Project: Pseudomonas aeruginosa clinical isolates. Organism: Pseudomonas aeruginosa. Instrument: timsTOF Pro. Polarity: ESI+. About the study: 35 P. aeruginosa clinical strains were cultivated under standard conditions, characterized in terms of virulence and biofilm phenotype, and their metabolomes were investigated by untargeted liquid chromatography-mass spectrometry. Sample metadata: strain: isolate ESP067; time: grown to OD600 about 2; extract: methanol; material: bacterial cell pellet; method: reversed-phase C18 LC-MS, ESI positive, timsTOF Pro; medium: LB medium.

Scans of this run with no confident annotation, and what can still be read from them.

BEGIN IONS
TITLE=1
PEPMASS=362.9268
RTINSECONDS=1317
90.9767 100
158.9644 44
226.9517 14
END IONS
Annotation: Likely salt cluster ion: C5H5O10Na6+. Confidence 0.94.

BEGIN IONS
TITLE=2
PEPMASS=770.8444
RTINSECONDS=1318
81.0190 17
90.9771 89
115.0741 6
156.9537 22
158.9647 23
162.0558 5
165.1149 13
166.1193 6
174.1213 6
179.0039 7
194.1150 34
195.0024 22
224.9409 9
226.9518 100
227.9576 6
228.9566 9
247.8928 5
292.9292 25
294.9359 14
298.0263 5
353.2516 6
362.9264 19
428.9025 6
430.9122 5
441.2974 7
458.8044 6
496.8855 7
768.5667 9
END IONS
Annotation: Likely salt cluster ion: C8H15O23P2Na10+. A better scan would help confirm this. Confidence 0.72.

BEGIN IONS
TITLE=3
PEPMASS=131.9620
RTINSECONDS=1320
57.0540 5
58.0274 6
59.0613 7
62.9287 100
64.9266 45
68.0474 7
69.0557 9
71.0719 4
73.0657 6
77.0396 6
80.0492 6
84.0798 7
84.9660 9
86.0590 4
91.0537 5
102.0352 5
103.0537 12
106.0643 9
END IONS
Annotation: Reads as inorganic or metal-containing ion. Confidence 0.80.
